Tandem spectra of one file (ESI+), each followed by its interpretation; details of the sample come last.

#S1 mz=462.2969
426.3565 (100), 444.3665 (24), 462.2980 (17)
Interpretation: Best ion formula, uncertain: C23H45NO6P+. This ion alone may not settle the call. Much of the strong signal is not assigned to this ion. RT 1.6 min.

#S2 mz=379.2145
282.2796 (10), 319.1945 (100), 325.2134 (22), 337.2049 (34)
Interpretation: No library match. Formula: undetermined. Losses from the precursor: C2H2O to 337.2049, C2H4O2 to 319.1945. RT 1.9 min.

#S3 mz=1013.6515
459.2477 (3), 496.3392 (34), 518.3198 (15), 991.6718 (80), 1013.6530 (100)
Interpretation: Best ion formula, uncertain: C48H100N2NaO14P2+. RT 1.7 min.

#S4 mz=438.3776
239.1482 (53, C10H23O6+), 336.3307 (18), 377.3248 (70, C21H45O5+ (loss of C2H7NO)), 394.3488 (23), 399.3079 (100), 407.3365 (97, C22H47O6+ (loss of CH5N)), 421.3503 (76, C23H49O6+ (loss of NH3)), 424.3601 (60), 435.3744 (36), 438.3797 (86, precursor)
Interpretation: Ion C23H52NO6+, likely [M+NH4]+ of C23H48O6; structure open. Class: Organooxygen compounds. A better scan would help confirm this. RT 1.8 min.
Candidates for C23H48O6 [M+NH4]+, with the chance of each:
- 2-[2-[2-[2-(2-tridecoxyethoxy)ethoxy]ethoxy]ethoxy]ethanol, CCCCCCCCCCCCCOCCOCCOCCOCCOCCO 30%
- CCCCCCC(C)CCCCCOCCOCCOCCOCCOCCO (in silico) 3%
- something else 67%

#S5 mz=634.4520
177.1115 (2, C8H17O4+), 247.2044 (2), 291.2314 (5, C19H31O2+), 448.3411 (9), 474.3561 (16), 499.1537 (2), 572.1776 (2), 617.1761 (10), 617.4235 (20, C33H61O10+ (loss of NH3)), 634.4511 (100, precursor)
Interpretation: [M+NH4]+ of C33H60O10; best candidate, uncertain: Nonoxynol-9, CCCCCCCCCc1ccc(OCCOCCOCCOCCOCCOCCOCCOCCOCCO)cc1. Class: Phenol ethers. RT 1.4 min.
Candidates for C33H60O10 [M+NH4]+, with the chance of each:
- Nonoxynol-9, CCCCCCCCCc1ccc(OCCOCCOCCOCCOCCOCCOCCOCCOCCO)cc1 69%
- CCC(C)CCC(CC)c1ccc(OCCOCCOCCOCCOCCOCCOCCOCCOCCO)cc1 6%
- CCC(C)CC(C)(CC)c1ccc(OCCOCCOCCOCCOCCOCCOCCOCCOCCO)cc1 5%
- CCCCCCC(C)(C)c1ccc(OCCOCCOCCOCCOCCOCCOCCOCCOCCO)cc1 4%
- something else 16%

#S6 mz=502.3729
165.0901 (8, C10H13O2+), 247.2064 (6, C17H27O+), 291.2312 (11), 296.2945 (7, C19H38NO+), 359.2062 (26, C18H31O7+), 361.2753 (5), 399.1833 (9), 399.2510 (6), 485.3472 (63, C27H49O7+ (loss of NH3)), 502.3731 (100, precursor)
Interpretation: Ion C27H52NO7+, likely [M+NH4]+ of C27H48O7; structure open. Class: Benzene and substituted derivatives. RT 1.5 min.
Candidates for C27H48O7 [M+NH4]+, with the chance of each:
- CCCCCCC(C)(C)c1ccc(OCCOCCOCCOCCOCCOCCO)cc1 13%
- CCCCCCCCCc1ccc(OCCOCCOCCOCCOCCOCCO)cc1 12%
- something else 75%

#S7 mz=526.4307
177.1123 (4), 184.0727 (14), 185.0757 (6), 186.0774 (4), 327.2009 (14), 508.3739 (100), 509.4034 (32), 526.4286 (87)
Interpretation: Best ion formula, uncertain: C27H60NO8+. A better scan would help confirm this. RT 2.2 min.

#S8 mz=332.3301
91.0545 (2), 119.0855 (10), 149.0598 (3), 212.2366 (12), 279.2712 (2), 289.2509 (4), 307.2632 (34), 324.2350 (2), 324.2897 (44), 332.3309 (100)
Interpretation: Best ion formula, uncertain: C23H42N+. RT 1.5 min.

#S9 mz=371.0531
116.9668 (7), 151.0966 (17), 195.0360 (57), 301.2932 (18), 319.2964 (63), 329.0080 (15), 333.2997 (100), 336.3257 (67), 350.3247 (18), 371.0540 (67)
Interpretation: Reads as metal adduct ion. A better scan would help confirm this. RT 2.0 min.

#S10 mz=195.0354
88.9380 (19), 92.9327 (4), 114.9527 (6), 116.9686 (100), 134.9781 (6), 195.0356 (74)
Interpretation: Reads as inorganic or metal-containing ion. RT 2.3 min.

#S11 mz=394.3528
89.0607 (4), 177.1124 (6), 195.1221 (27, C8H19O5+), 232.9817 (4), 311.0129 (5), 333.2990 (13, C19H41O4+ (loss of C2H7NO)), 336.3258 (4), 377.3248 (100, C21H45O5+ (loss of NH3)), 391.3461 (5), 394.3514 (21, precursor)
Interpretation: Ion C21H48NO5+, likely [M+NH4]+ of C21H44O5; structure open. A better scan would help confirm this. RT 1.8 min.
Candidates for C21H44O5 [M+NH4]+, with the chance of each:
- 2-[2-[2-(2-tridecoxyethoxy)ethoxy]ethoxy]ethanol, CCCCCCCCCCCCCOCCOCCOCCOCCO 25%
- 2-[2-[2-[2-(11-methyldodecoxy)ethoxy]ethoxy]ethoxy]ethanol, CC(C)CCCCCCCCCCOCCOCCOCCOCCO 6%
- something else 69%

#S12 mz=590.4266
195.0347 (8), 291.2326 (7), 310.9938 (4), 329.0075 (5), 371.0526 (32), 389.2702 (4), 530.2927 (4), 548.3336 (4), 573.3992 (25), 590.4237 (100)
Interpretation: Best ion formula, uncertain: C31H60NO9+. A better scan would help confirm this. RT 1.4 min.

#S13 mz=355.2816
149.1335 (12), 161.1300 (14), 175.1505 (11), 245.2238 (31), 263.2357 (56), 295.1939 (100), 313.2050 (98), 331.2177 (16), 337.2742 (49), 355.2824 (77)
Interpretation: Best ion formula, uncertain: C21H39O4+. A better scan would help confirm this. Much of the strong signal is not assigned to this ion. RT 2.2 min.

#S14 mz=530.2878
184.0733 (12, C5H15NO4P+), 203.1788 (5, C15H23+), 269.2264 (5, C20H29+), 387.2882 (53, C25H39O3+), 389.2687 (100, C24H37O4+), 478.3206 (7), 496.3388 (54), 528.3058 (27), 530.2864 (90, precursor)
Interpretation: Best ion formula, uncertain: C26H45NO8P+. A better scan would help confirm this. RT 1.4 min.

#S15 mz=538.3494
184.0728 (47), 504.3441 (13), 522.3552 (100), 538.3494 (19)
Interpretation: Best ion formula, uncertain: C26H53NO8P+. RT 1.8 min.

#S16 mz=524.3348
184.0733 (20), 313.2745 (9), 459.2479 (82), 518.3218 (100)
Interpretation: Best ion formula, uncertain: C25H51NO8P+. A better scan would help confirm this. Much of the strong signal is not assigned to this ion. RT 1.6 min.

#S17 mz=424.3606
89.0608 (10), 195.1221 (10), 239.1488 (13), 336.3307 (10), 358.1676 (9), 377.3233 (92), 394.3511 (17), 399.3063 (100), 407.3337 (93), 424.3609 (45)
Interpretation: Best ion formula, uncertain: C22H50NO6+. A better scan would help confirm this. RT 1.8 min.

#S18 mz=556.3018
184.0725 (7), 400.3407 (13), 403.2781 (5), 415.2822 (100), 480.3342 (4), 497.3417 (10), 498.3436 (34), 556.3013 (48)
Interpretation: Ion formula C28H47NO8P+; adduct and structure open. RT 1.6 min.

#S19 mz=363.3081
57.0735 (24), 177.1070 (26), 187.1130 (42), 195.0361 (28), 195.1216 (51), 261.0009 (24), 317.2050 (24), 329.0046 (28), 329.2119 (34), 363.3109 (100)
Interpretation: Best ion formula, uncertain: C20H43O5+. A better scan would help confirm this. Much of the strong signal is not assigned to this ion. RT 1.5 min.

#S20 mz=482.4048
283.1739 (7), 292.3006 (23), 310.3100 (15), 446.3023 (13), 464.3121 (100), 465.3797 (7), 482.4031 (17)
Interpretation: Best ion formula, uncertain: C25H56NO7+. Much of the strong signal is not assigned to this ion. RT 2.2 min.

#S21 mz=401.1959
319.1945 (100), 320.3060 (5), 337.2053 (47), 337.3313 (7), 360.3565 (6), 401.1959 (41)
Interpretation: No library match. Candidate ion formulas, none certain: C20H33O6S+, score 0.10. RT 1.9 min.

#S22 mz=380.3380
57.0724 (5), 89.0590 (4), 149.0223 (4), 177.1107 (4), 195.1229 (31, C8H19O5+), 338.9655 (5), 363.3114 (100, C20H43O5+ (loss of NH3)), 380.3338 (15, precursor)
Interpretation: Likely 3,6,9,12-Tetraoxatetracosan-1-ol, CCCCCCCCCCCCOCCOCCOCCOCCO or a close isomer (C20H42O5, [M+NH4]+). Class: Organooxygen compounds. RT 1.5 min.
Candidates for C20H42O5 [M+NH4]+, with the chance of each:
- 3,6,9,12-Tetraoxatetracosan-1-ol, CCCCCCCCCCCCOCCOCCOCCOCCO 76%
- 2-[2-[2-[2-(3-methylundecoxy)ethoxy]ethoxy]ethoxy]ethanol, CCCCCCCCC(C)CCOCCOCCOCCOCCO 4%
- something else 20%

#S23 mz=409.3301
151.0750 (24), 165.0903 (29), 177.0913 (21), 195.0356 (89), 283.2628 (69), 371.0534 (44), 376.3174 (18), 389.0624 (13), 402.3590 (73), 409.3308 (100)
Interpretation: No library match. Formula: undetermined. RT 2.0 min.

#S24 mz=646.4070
184.0727 (22, C5H15NO4P+), 492.3450 (10), 510.3554 (100), 568.4052 (6), 646.4084 (15, precursor)
Interpretation: Tentatively the lipid PS O-27:3 (C33H60NO9P, [M+H]+). A better scan would help confirm this. RT 2.0 min.

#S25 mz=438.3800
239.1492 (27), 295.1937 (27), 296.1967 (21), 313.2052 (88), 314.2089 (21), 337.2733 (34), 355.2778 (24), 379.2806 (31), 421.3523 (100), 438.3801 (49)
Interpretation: Best ion formula, uncertain: C23H52NO6+. A better scan would help confirm this. Much of the strong signal is not assigned to this ion. RT 2.2 min.

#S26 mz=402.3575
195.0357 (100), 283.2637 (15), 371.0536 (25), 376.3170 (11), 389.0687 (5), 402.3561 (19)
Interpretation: Best ion formula, uncertain: C23H48NO4+. A better scan would help confirm this. Much of the strong signal is not assigned to this ion. RT 2.0 min.

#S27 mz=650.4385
184.0732 (58, C5H15NO4P+), 319.1941 (6), 320.1964 (5), 453.1850 (23), 464.3117 (10, C23H47NO6P+), 471.1971 (16), 482.4034 (5), 492.3435 (10, C25H51NO6P+), 494.3591 (100, C25H53NO6P+)
Interpretation: Tentatively the lipid PC 25:1;O (C33H64NO9P, [M+H]+). RT 2.2 min.

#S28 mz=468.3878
239.1490 (36, C10H23O6+), 283.1752 (22, C12H27O7+), 377.3277 (44, C21H45O5+ (loss of C3H9NO2)), 399.3088 (33), 407.3360 (58, C22H47O6+ (loss of C2H7NO)), 421.3526 (100, C23H49O6+ (loss of CH5NO)), 424.3583 (53), 438.3798 (65), 451.3624 (96, C24H51O7+ (loss of NH3)), 468.3874 (90, precursor)
Interpretation: Ion C24H54NO7+, likely [M+NH4]+ of C24H50O7; structure open. Class: Organooxygen compounds. A better scan would help confirm this. RT 1.8 min.
Candidates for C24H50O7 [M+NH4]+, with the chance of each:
- Hexaethylene glycol monododecyl ether, CCCCCCCCCCCCOCCOCCOCCOCCOCCOCCO 41%
- CCCCCCCCCCC(C)OCCOCCOCCOCCOCCOCCO (in silico) 4%
- CCCCCCCC(CCCC)OCCOCCOCCOCCOCCOCCO 3%
- something else 52%

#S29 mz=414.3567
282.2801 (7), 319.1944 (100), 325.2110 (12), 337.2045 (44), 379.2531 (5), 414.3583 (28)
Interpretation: Best ion formula, uncertain: C24H48NO4+. A better scan would help confirm this. Much of the strong signal is not assigned to this ion. RT 1.9 min.

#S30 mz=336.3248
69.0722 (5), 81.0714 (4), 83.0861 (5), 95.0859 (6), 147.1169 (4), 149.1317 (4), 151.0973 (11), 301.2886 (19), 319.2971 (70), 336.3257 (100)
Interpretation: Best ion formula, uncertain: C22H42NO+. RT 2.0 min.

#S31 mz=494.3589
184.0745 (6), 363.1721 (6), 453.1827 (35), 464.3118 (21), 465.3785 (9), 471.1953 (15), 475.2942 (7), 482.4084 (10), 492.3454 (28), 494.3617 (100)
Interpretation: Best ion formula, uncertain: C25H53NO6P+. RT 2.2 min.

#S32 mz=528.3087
184.0728 (66, C5H15NO4P+), 387.2892 (48, C25H39O3+), 478.2903 (5), 478.3207 (12), 496.3376 (100), 528.3074 (21, precursor)
Interpretation: Ion formula C27H47NO7P+; adduct and structure open. Class: Glycerophospholipids. RT 1.4 min.

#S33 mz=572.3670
184.0732 (57, C5H15NO4P+), 339.2889 (3, C21H39O3+), 399.2485 (2), 405.3560 (4), 443.2734 (17, C27H40O3P+), 459.2488 (5, C23H40O7P+), 502.2878 (14), 502.3476 (46), 554.3619 (3, C30H53NO6P+ (loss of H2O)), 572.3712 (100, precursor)
Interpretation: Tentatively the lipid LPC 22:4 (C30H54NO7P, [M+H]+). A better scan would help confirm this. RT 1.7 min.

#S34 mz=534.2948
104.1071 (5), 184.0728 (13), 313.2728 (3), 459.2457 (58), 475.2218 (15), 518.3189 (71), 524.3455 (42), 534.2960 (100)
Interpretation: Best ion formula, uncertain: C24H50KNO7P+. A better scan would help confirm this. Much of the strong signal is not assigned to this ion. RT 1.6 min.

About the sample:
Organism: Rattus norvegicus
Preparation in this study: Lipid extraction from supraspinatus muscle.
Material: supraspinatus muscle
Time: 10 days after surgery
Health: rotator cuff tear
Setting: left shoulder
Data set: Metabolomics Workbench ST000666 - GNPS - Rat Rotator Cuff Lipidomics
